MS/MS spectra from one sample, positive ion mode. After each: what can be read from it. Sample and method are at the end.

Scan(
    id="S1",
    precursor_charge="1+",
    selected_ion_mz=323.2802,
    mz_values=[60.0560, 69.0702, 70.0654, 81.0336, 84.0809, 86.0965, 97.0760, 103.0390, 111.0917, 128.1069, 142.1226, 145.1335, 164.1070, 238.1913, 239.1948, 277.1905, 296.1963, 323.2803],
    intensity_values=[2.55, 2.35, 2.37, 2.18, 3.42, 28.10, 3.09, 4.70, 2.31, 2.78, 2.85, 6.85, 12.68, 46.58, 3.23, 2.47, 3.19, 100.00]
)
Best ion formula, uncertain: C18H35N4O+. RT = 2.3 min.
Assigned peaks: 323.2803 = C18H35N4O+ precursor; 238.1913 = C13H24N3O+ (C5H11N lost); 164.1070 = C10H14NO+; 145.1335 = C7H17N2O+; 142.1226 = C8H16NO+; 128.1069 = C7H14NO+; 111.0917 = C6H11N2+; 97.0760 = C5H9N2+; 86.0965 = C5H12N+; 84.0809 = C5H10N+; 81.0336 = C5H5O+; 70.0654 = C4H8N+; 69.0702 = C5H9+

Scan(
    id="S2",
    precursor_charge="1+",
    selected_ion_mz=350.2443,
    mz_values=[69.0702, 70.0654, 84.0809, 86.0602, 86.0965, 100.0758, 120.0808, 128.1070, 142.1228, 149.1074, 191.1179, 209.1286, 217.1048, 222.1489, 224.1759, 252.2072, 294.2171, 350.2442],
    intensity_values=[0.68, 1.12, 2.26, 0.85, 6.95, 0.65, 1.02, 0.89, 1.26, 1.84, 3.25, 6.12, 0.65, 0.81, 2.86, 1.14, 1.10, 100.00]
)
Low-mass fragments fit 149.1074 C9H13N2+, 142.1228 C8H16NO+, 128.1070 C7H14NO+, 120.0808 C8H10N+, 100.0758 C5H10NO+, 86.0965 C5H12N+, 86.0602 C4H8NO+, 84.0809 C5H10N+, 70.0654 C4H8N+, 69.0702 C5H9+. Formula candidates: C19H32N3O3+, score 0.31. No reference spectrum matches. RT = 2.3 min

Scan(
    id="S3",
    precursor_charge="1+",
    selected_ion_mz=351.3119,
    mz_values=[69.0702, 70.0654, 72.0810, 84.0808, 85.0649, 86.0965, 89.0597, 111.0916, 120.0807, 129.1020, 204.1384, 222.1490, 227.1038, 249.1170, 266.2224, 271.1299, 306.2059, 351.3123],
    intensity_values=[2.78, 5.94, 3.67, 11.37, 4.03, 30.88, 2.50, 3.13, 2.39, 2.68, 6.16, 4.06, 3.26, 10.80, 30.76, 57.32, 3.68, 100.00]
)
Low-mass fragments fit 111.0916 C6H11N2+, 86.0965 C5H12N+, 85.0649 C5H9O+, 84.0808 C5H10N+, 72.0810 C4H10N+, 70.0654 C4H8N+. No confident formula. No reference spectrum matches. RT = 2.7 min

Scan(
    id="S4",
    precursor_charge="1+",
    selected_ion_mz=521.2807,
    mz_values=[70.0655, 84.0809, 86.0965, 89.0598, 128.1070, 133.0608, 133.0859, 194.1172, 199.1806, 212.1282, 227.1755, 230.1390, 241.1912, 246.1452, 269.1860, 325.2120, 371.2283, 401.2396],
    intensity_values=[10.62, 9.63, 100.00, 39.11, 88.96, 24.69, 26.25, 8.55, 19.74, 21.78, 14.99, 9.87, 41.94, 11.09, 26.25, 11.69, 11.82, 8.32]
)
Ion C22H41N4O10+, likely [M+H]+ of C22H40N4O10; structure open. RT = 2.4 min.
Assigned peaks: 325.2120 = C17H29N2O4+; 269.1860 = C14H25N2O3+; 246.1452 = C10H20N3O4+; 241.1912 = C13H25N2O2+; 230.1390 = C11H20NO4+; 227.1755 = C12H23N2O2+; 212.1282 = C11H18NO3+; 199.1806 = C11H23N2O+; 194.1172 = C11H16NO2+; 133.0608 = C4H9N2O3+; 128.1070 = C7H14NO+; 89.0598 = C4H9O2+; 86.0965 = C5H12N+; 84.0809 = C5H10N+; 70.0655 = C4H8N+

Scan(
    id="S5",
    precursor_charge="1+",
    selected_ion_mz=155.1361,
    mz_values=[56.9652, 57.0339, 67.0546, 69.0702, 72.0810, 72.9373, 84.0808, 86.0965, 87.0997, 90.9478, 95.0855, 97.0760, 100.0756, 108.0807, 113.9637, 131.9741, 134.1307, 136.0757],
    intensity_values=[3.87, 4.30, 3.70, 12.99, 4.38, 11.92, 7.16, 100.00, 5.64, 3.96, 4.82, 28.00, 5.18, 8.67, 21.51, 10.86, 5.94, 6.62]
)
No confident formula. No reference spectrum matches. RT = 1.9 min

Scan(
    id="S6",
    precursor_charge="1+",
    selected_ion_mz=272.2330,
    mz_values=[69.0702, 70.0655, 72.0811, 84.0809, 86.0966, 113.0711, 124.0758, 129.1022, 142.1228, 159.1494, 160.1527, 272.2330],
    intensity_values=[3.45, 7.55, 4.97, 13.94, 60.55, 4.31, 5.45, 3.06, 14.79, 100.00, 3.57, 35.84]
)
Ion C14H30N3O2+, likely [M+H]+ of C14H29N3O2; structure open. Class: Carboxylic acids and derivatives. RT = 2.4 min.
Assigned peaks: 272.2330 = C14H30N3O2+ precursor; 159.1494 = C8H19N2O+; 142.1228 = C8H16NO+; 124.0758 = C7H10NO+; 113.0711 = C5H9N2O+; 86.0966 = C5H12N+; 84.0809 = C5H10N+; 72.0811 = C4H10N+; 70.0655 = C4H8N+

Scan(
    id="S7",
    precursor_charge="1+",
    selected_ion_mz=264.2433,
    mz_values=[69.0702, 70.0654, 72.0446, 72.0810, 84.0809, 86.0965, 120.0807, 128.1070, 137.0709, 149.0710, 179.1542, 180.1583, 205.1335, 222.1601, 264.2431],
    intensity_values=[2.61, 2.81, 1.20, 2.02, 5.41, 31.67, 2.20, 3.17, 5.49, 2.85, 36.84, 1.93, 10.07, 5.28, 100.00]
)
Best ion formula, uncertain: C16H30N3+. RT = 2.7 min.
Assigned peaks: 264.2431 = C16H30N3+ precursor; 179.1542 = C11H19N2+ (C5H11N lost); 120.0807 = C8H10N+; 86.0965 = C5H12N+; 84.0809 = C5H10N+; 72.0810 = C4H10N+; 70.0654 = C4H8N+; 69.0702 = C5H9+

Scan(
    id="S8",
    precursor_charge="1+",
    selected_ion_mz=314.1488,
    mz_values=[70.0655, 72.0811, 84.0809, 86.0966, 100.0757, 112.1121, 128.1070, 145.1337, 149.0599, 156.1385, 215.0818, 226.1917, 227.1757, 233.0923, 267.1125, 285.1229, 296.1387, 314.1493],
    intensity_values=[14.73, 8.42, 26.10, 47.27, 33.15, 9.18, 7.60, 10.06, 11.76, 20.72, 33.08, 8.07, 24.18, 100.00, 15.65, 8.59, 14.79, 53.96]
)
Mass differences fit H2O to 296.1387. Formula candidates: C17H20N3O3+, score 0.76. Top candidate: [M+H]+ of C17H19N3O3. Assuming C17H20N3O3+: fragment formulas: 296.1387 C17H18N3O2+, 285.1229 C16H17N2O3+, 267.1125 C16H15N2O2+, 233.0923 C12H13N2O3+, 215.0818 C12H11N2O2+, 149.0599 C9H9O2+, 128.1070 C7H14NO+, 112.1121 C7H14N+, 100.0757 C5H10NO+, 86.0966 C5H12N+, 84.0809 C5H10N+, 72.0811 C4H10N+, 70.0655 C4H8N+. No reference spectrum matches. RT = 2.7 min

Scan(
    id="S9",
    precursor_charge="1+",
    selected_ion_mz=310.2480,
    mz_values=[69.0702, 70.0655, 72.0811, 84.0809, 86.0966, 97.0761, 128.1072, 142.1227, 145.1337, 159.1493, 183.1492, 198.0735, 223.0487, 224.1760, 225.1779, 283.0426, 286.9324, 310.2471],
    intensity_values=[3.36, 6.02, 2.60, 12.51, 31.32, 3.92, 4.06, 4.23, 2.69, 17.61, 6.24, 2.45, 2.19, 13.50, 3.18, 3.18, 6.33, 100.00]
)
Low-mass fragments fit 159.1493 C8H19N2O+, 145.1337 C7H17N2O+, 142.1227 C8H16NO+, 128.1072 C7H14NO+, 97.0761 C5H9N2+, 86.0966 C5H12N+, 84.0809 C5H10N+, 72.0811 C4H10N+, 70.0655 C4H8N+, 69.0702 C5H9+. Formula candidates: C17H32N3O2+, score 0.27. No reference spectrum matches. RT = 2.3 min

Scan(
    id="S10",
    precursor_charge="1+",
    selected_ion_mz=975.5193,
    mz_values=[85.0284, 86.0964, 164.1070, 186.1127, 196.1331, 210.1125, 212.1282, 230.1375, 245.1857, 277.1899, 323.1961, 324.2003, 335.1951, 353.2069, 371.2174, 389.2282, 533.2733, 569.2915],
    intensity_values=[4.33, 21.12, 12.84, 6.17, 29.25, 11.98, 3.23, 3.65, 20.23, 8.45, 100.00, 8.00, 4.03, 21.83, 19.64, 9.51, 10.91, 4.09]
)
Low-mass fragments fit 164.1070 C10H14NO+, 86.0964 C5H12N+. No confident formula. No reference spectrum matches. RT = 1.9 min

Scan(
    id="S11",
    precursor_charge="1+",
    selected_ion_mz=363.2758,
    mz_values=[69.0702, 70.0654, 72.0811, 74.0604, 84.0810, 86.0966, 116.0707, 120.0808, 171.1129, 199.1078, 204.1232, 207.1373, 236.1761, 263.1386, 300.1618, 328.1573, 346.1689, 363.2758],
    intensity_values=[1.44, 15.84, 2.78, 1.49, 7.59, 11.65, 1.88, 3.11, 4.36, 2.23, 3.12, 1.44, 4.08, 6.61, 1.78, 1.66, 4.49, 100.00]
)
Low-mass fragments fit 171.1129 C8H15N2O2+, 120.0808 C8H10N+, 116.0707 C5H10NO2+, 86.0966 C5H12N+, 84.0810 C5H10N+, 74.0604 C3H8NO+, 72.0811 C4H10N+, 70.0654 C4H8N+, 69.0702 C5H9+. No confident formula. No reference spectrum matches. RT = 2.4 min

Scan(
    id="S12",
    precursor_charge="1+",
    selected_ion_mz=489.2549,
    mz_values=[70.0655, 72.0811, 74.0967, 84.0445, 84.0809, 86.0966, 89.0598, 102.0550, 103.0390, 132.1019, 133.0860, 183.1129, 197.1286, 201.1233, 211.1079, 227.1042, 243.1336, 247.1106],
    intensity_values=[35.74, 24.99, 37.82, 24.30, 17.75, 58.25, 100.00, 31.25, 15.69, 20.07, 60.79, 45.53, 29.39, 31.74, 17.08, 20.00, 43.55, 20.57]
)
Ion C21H37N4O9+, likely [M+H]+ of C21H36N4O9; structure open. A better scan would help confirm this. RT = 2.6 min.
Assigned peaks: 243.1336 = C11H19N2O4+; 227.1042 = C13H13N3O+•; 211.1079 = C10H15N2O3+; 201.1233 = C9H17N2O3+; 197.1286 = C10H17N2O2+; 183.1129 = C9H15N2O2+; 132.1019 = C6H14NO2+; 103.0390 = C4H7O3+; 102.0550 = C4H8NO2+; 89.0598 = C4H9O2+; 86.0966 = C5H12N+; 84.0809 = C5H10N+; 84.0445 = C4H6NO+; 74.0967 = C4H12N+; 72.0811 = C4H10N+; 70.0655 = C4H8N+

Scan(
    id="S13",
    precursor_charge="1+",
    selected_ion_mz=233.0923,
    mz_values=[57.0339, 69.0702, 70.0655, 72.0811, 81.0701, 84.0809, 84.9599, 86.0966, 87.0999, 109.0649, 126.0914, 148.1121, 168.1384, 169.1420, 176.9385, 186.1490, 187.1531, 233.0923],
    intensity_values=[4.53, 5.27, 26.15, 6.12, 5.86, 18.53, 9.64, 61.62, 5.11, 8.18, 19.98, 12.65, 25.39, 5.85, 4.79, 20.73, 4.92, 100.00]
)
Best ion formula, uncertain: C12H13N2O3+. Another ion of the same compound would help confirm this. RT = 2.3 min

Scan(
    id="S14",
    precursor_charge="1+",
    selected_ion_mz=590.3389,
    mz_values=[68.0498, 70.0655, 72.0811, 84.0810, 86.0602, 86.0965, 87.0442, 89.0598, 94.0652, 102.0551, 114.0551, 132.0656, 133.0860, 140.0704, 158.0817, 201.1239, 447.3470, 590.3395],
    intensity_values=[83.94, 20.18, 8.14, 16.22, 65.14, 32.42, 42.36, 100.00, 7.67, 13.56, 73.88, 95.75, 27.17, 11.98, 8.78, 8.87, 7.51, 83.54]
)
Low-mass fragments fit 158.0817 C7H12NO3+, 132.0656 C5H10NO3+, 114.0551 C5H8NO2+, 102.0551 C4H8NO2+, 94.0652 C6H8N+, 89.0598 C4H9O2+, 87.0442 C4H7O2+, 86.0965 C5H12N+, 86.0602 C4H8NO+, 84.0810 C5H10N+, 72.0811 C4H10N+, 70.0655 C4H8N+, 68.0498 C4H6N+. No confident formula. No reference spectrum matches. RT = 2.6 min

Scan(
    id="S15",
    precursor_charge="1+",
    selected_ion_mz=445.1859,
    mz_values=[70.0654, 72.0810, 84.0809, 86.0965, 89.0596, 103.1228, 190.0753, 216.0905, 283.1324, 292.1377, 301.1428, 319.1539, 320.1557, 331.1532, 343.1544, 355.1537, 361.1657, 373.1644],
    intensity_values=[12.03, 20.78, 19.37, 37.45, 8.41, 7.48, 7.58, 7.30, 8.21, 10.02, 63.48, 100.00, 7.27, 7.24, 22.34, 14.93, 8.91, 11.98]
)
Low-mass fragments fit 103.1228 C5H15N2+, 89.0596 C4H9O2+, 86.0965 C5H12N+, 84.0809 C5H10N+, 72.0810 C4H10N+, 70.0654 C4H8N+. No confident formula. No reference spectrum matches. RT = 2.3 min

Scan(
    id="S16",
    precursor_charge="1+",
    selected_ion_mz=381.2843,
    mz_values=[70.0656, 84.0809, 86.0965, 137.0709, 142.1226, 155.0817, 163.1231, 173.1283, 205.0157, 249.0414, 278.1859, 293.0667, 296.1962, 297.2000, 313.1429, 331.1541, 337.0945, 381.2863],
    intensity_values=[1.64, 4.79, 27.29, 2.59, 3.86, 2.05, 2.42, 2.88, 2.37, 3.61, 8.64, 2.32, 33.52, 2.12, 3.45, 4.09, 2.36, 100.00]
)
Low-mass fragments fit 163.1231 C10H15N2+, 155.0817 C7H11N2O2+, 142.1226 C8H16NO+, 137.0709 C7H9N2O+, 86.0965 C5H12N+, 84.0809 C5H10N+. No confident formula. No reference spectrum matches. RT = 2.2 min

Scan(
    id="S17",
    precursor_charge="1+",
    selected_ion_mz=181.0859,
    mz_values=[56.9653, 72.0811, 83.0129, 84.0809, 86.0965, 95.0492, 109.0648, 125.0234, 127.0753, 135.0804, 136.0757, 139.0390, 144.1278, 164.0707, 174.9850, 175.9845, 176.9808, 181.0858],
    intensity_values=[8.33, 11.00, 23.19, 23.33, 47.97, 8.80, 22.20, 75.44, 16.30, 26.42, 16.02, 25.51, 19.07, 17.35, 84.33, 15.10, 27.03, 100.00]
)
Mass differences fit C3H6 to 139.0390, CH2O2 to 135.0804, C4H8 to 125.0234. Low-mass fragments fit 139.0390 C7H7O3+, 136.0757 C8H10NO+, 135.0804 C9H11O+, 127.0753 C7H11O2+, 125.0234 C6H5O3+, 109.0648 C7H9O+, 95.0492 C6H7O+, 83.0129 C4H3O2+, 72.0811 C4H10N+. No confident formula. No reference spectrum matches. RT = 2.7 min

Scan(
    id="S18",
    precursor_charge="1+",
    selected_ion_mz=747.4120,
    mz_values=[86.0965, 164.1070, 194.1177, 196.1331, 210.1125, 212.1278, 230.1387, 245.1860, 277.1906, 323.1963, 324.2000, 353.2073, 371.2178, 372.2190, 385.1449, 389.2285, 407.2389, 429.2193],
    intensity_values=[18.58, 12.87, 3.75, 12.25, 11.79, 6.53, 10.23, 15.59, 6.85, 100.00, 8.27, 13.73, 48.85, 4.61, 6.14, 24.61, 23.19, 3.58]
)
Low-mass fragments fit 164.1070 C10H14NO+, 86.0965 C5H12N+. No confident formula. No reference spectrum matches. RT = 2.0 min

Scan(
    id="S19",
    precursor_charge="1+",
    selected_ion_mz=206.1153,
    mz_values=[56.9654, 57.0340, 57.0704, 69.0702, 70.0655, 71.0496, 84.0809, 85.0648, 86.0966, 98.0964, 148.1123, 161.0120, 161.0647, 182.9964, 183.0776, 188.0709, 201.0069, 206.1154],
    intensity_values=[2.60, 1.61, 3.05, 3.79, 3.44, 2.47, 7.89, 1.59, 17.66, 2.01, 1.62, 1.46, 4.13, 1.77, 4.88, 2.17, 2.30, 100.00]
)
Best ion formula, uncertain: C10H17NNaO2+. Another ion of the same compound would help confirm this. RT = 2.6 min.
Assigned peaks: 206.1154 = C10H17NNaO2+ precursor; 148.1123 = C10H14N+ (H3NaO2 lost); 98.0964 = C6H12N+; 86.0966 = C5H12N+; 85.0648 = C5H9O+; 84.0809 = C5H10N+; 71.0496 = C4H7O+; 70.0655 = C4H8N+; 69.0702 = C5H9+; 57.0704 = C4H9+; 57.0340 = C3H5O+

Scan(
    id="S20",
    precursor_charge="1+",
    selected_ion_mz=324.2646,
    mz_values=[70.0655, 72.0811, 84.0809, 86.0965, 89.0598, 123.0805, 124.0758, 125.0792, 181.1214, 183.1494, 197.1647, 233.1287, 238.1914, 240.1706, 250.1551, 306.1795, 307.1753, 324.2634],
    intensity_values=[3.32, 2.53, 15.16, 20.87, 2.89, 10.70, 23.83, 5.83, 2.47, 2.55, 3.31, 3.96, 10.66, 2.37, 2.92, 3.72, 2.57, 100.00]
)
Low-mass fragments fit 124.0758 C7H10NO+, 123.0805 C8H11O+, 89.0598 C4H9O2+, 86.0965 C5H12N+, 84.0809 C5H10N+, 72.0811 C4H10N+, 70.0655 C4H8N+. Formula candidates: C18H34N3O2+, score 0.22. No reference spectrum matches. RT = 2.5 min

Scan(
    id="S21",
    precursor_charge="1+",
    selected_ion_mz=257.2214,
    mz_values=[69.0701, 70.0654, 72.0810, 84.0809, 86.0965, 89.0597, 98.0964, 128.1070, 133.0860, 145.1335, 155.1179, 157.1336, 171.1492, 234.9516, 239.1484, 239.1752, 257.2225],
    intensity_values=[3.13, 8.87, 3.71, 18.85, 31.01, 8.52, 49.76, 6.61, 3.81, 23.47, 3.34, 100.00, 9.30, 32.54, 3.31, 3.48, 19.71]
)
Low-mass fragments fit 157.1336 C8H17N2O+, 145.1335 C7H17N2O+, 128.1070 C7H14NO+, 98.0964 C6H12N+, 89.0597 C4H9O2+, 86.0965 C5H12N+, 84.0809 C5H10N+, 70.0654 C4H8N+. No confident formula. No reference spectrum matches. RT = 2.1 min

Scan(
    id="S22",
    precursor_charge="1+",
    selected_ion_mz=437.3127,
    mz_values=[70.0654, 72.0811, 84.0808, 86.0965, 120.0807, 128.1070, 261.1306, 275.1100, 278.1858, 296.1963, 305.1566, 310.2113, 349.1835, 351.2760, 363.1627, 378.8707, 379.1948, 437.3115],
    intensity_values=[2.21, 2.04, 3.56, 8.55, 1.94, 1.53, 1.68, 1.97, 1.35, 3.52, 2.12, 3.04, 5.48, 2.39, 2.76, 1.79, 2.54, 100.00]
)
Low-mass fragments fit 128.1070 C7H14NO+, 120.0807 C8H10N+, 86.0965 C5H12N+, 84.0808 C5H10N+, 72.0811 C4H10N+, 70.0654 C4H8N+. No confident formula. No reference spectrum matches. RT = 2.6 min

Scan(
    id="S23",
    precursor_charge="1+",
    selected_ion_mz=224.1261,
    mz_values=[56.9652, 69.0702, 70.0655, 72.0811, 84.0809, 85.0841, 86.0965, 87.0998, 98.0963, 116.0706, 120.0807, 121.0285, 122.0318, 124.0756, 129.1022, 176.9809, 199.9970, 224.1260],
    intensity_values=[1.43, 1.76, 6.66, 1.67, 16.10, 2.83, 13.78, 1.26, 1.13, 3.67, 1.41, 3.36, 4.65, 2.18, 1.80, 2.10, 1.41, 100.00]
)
Low-mass fragments fit 129.1022 C6H13N2O+, 120.0807 C8H10N+, 116.0706 C5H10NO2+, 98.0963 C6H12N+, 86.0965 C5H12N+, 84.0809 C5H10N+, 72.0811 C4H10N+, 70.0655 C4H8N+, 69.0702 C5H9+. No confident formula. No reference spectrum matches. RT = 2.5 min

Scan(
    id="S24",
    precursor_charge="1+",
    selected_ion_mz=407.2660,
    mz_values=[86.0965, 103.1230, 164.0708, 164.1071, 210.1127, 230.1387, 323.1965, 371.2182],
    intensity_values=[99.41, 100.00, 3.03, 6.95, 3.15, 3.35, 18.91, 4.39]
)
Low-mass fragments fit 164.1071 C10H14NO+, 103.1230 C5H15N2+, 86.0965 C5H12N+. No confident formula. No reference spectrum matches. RT = 2.5 min

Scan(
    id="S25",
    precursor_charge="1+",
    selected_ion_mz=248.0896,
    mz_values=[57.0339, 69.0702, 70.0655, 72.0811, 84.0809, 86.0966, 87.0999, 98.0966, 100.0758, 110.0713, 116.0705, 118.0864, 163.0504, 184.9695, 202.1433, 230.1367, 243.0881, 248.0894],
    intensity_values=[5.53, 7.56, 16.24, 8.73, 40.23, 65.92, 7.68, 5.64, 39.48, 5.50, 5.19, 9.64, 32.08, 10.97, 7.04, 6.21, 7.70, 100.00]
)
Best ion formula, uncertain: C11H15NNaO4+. RT = 2.5 min.
Assigned peaks: 248.0894 = C11H15NNaO4+ precursor; 118.0864 = C5H12NO2+; 116.0705 = C5H10NO2+; 100.0758 = C5H10NO+; 98.0966 = C6H12N+; 86.0966 = C5H12N+; 84.0809 = C5H10N+; 72.0811 = C4H10N+; 70.0655 = C4H8N+; 69.0702 = C5H9+; 57.0339 = C3H5O+

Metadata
Source: Homo sapiens
MS platform: Q Exactive
Study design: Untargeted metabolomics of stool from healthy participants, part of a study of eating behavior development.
Method: C18 RP-UHPLC, Q Exactive, positive mode
Material: stool
Clinical group: healthy
Extract: ethanol-water (9:1)
Dataset: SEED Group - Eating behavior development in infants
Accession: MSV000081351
